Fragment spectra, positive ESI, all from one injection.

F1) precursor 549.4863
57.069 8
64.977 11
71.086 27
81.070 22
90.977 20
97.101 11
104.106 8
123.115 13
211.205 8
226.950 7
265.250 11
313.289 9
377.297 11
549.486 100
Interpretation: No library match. No formula scored well. Small ions: 104.106 C5H14NO+, 97.101 C7H13+, 81.070 C6H9+, 71.086 C5H11+, 57.069 C4H9+. Possible markers: 104.106 (choline).

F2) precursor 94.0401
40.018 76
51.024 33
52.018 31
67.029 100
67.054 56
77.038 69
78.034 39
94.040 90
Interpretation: Likely formula C4H3N3 ([M+H]+, ion C4H4N3+).
Peaks:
  m/z 94.040 precursor
  m/z 67.029 C3H3N2+ (HCN lost)
  m/z 52.018 C3H2N+ (CH2N2 lost)
  m/z 40.018 C2H2N+ (C2H2N2 lost)
Chance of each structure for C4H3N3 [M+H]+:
  0.08 2-(aminomethylidene)propanedinitrile, N#CC(C#N)=CN
  0.06 1H-imidazole-5-carbonitrile, N#Cc1cnc[nH]1
  0.86 other

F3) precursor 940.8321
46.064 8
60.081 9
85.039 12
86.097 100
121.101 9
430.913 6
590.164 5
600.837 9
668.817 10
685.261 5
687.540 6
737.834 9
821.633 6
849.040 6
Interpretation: Best ion formula, uncertain: C60H110NO6+.
Peaks:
  m/z 121.101 C9H13+
  m/z 86.097 C5H12N+
  m/z 60.081 C3H10N+
  m/z 46.064 C2H8N+

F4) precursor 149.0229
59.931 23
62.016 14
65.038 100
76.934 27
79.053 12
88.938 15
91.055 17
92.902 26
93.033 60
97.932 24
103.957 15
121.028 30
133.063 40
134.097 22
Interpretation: Ion formula C8H5O3+; adduct and structure open. Much of the strong signal is not assigned to this ion.

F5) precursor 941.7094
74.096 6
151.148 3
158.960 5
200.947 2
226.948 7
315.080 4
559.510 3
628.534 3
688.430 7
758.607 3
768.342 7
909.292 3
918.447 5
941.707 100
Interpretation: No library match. No formula scored well. Small ions: 151.148 C11H19+, 74.096 C4H12N+.

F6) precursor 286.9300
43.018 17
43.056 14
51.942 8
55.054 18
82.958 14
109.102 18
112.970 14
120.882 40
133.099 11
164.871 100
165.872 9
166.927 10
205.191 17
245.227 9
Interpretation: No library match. No formula scored well. Small ions: 55.054 C4H7+, 43.018 C2H3O+.

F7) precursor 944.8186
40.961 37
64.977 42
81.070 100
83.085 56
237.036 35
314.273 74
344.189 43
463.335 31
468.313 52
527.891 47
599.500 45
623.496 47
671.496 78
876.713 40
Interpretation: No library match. No formula scored well. Small ions: 83.085 C6H11+, 81.070 C6H9+.

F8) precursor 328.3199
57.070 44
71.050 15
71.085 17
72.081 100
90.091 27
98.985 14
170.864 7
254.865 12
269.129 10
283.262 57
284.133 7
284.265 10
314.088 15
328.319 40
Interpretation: Best ion formula, uncertain: C20H42NO2+. This spectrum alone may not be enough to confirm it.
Peaks:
  m/z 328.319 precursor
  m/z 283.262 C18H35O2+ (C2H7N lost)
  m/z 90.091 C4H12NO+
  m/z 72.081 C4H10N+
  m/z 71.085 C5H11+
  m/z 57.070 C4H9+
Chance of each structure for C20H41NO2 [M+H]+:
  0.10 1-(dimethylamino)ethyl hexadecanoate, CCCCCCCCCCCCCCCC(=O)OC(C)N(C)C
  0.08 2-(dimethylamino)ethyl hexadecanoate, CCCCCCCCCCCCCCCC(=O)OCCN(C)C
  0.82 other

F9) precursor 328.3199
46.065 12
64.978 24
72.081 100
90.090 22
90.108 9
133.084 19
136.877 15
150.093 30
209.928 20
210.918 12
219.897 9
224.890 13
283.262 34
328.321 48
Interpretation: Best ion formula, uncertain: C20H42NO2+.
Peaks:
  m/z 328.321 precursor
  m/z 283.262 C18H35O2+ (C2H7N lost)
  m/z 90.090 C4H12NO+
  m/z 72.081 C4H10N+
  m/z 46.065 C2H8N+

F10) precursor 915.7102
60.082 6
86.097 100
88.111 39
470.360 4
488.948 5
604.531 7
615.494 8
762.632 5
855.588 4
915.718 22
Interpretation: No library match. No formula scored well. Small ions: 88.111 C5H14N+, 86.097 C5H12N+. Possible markers: 86.097 (leucine or isoleucine immonium).

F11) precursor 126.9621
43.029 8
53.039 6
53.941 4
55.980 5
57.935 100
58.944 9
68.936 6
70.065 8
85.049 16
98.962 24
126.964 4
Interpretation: Likely inorganic or metal-containing ion.

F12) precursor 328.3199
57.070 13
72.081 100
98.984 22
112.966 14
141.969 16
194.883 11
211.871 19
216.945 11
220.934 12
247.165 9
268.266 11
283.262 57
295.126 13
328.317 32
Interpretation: Likely formula C20H41NO2 ([M+H]+, ion C20H42NO2+).
Peaks:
  m/z 328.317 precursor
  m/z 283.262 C18H35O2+ (C2H7N lost)
  m/z 72.081 C4H10N+
  m/z 57.070 C4H9+

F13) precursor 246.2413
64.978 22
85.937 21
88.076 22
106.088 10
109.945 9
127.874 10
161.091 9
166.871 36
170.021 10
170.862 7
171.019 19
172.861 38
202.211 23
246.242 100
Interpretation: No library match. No formula scored well. Small ions: 88.076 C4H10NO+.

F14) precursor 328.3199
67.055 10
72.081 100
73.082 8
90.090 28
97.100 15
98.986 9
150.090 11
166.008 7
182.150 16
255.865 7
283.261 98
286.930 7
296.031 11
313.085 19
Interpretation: Likely formula C20H41NO2 ([M+H]+, ion C20H42NO2+). Likely class: Fatty Acyls. This scan alone may not settle the call.
Peaks:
  m/z 283.261 C18H35O2+ (C2H7N lost)
  m/z 97.100 C7H13+
  m/z 90.090 C4H12NO+
  m/z 72.081 C4H10N+
  m/z 67.055 C5H7+
Chance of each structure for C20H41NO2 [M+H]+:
  0.15 2-(dimethylamino)ethyl hexadecanoate, CCCCCCCCCCCCCCCC(=O)OCCN(C)C
  0.08 1-(dimethylamino)ethyl hexadecanoate, CCCCCCCCCCCCCCCC(=O)OC(C)N(C)C
  0.77 other

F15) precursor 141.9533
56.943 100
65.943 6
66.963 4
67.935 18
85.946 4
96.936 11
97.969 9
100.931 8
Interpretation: Likely inorganic or metal-containing ion.

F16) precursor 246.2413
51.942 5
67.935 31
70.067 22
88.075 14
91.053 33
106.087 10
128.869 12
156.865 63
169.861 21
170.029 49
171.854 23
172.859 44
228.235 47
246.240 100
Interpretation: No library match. No formula scored well. Small ions: 88.075 C4H10NO+.

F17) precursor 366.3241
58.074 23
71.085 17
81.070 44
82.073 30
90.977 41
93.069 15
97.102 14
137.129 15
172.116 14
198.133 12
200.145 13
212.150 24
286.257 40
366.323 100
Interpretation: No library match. No formula scored well. Small ions: 81.070 C6H9+, 71.085 C5H11+.

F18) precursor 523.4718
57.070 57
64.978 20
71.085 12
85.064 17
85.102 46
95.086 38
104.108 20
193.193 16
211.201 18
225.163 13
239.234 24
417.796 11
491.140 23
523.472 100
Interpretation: Best ion formula, uncertain: C33H63O4+.

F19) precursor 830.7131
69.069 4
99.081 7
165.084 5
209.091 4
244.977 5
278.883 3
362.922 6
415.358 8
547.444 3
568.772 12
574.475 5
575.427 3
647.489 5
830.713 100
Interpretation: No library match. No formula scored well. Small ions: 69.069 C5H9+.

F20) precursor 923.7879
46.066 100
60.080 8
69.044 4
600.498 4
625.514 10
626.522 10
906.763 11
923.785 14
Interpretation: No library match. No formula scored well. Precursor loses NH3 to 906.763. Small ions: 60.080 C3H10N+, 46.066 C2H8N+.

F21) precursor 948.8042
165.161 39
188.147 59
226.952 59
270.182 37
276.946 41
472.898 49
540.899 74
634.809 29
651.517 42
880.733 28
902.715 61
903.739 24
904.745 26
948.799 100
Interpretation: Best ion formula, uncertain: C61H106NO6+. Much of the strong signal is not assigned to this ion.

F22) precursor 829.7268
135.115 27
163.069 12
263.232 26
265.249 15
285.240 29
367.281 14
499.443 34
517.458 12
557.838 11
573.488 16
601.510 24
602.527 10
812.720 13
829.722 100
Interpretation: Best ion formula, uncertain: C53H97O6+.

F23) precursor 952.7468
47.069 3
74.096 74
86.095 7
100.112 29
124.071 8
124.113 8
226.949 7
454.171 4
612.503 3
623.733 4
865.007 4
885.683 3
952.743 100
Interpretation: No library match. No formula scored well. Small ions: 124.113 C8H14N+, 100.112 C6H14N+, 74.096 C4H12N+.

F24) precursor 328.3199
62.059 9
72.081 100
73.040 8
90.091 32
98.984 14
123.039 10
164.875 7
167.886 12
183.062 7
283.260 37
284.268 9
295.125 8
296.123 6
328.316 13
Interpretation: Best ion formula, uncertain: C20H42NO2+. This spectrum alone may not be enough to confirm it.
Peaks:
  m/z 90.091 C4H12NO+
  m/z 72.081 C4H10N+
  m/z 62.059 C2H8NO+
Chance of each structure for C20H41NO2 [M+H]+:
  0.10 1-(dimethylamino)ethyl hexadecanoate, CCCCCCCCCCCCCCCC(=O)OC(C)N(C)C
  0.08 2-(dimethylamino)ethyl hexadecanoate, CCCCCCCCCCCCCCCC(=O)OCCN(C)C
  0.82 other

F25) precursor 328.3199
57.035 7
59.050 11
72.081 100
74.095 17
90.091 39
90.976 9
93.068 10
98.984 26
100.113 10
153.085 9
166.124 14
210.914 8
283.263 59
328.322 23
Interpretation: Best ion formula, uncertain: C20H42NO2+. This spectrum alone may not be enough to confirm it.
Peaks:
  m/z 328.322 precursor
  m/z 283.263 C18H35O2+ (C2H7N lost)
  m/z 100.113 C6H14N+
  m/z 90.091 C4H12NO+
  m/z 72.081 C4H10N+
  m/z 59.050 C3H7O+
Chance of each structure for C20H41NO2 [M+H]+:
  0.10 1-(dimethylamino)ethyl hexadecanoate, CCCCCCCCCCCCCCCC(=O)OC(C)N(C)C
  0.08 2-(dimethylamino)ethyl hexadecanoate, CCCCCCCCCCCCCCCC(=O)OCCN(C)C
  0.82 other

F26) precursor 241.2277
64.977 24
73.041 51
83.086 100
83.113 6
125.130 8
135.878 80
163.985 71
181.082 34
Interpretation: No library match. No formula scored well. Small ions: 83.086 C6H11+, 73.041 C2H5N2O+.

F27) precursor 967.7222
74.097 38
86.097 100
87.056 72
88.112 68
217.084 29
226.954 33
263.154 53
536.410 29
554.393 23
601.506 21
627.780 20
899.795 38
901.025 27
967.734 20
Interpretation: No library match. No formula scored well. Small ions: 88.112 C5H14N+, 86.097 C5H12N+, 74.097 C4H12N+. Possible markers: 86.097 (leucine or isoleucine immonium).

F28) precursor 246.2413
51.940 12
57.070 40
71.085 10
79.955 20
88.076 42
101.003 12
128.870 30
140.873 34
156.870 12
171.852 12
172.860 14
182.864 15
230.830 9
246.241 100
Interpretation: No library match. No formula scored well. Small ions: 88.076 C4H10NO+, 71.085 C5H11+.

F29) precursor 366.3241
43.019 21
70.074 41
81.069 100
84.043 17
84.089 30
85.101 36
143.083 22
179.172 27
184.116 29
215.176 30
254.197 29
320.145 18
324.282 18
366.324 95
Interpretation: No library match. No formula scored well. Small ions: 85.101 C6H13+, 43.019 C2H3O+.

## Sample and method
Source: Homo sapiens
Instrument: 6545 Q-TOF LC/MS
Dataset: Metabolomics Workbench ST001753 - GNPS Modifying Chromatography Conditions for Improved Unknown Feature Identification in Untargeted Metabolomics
Tags: GNPS
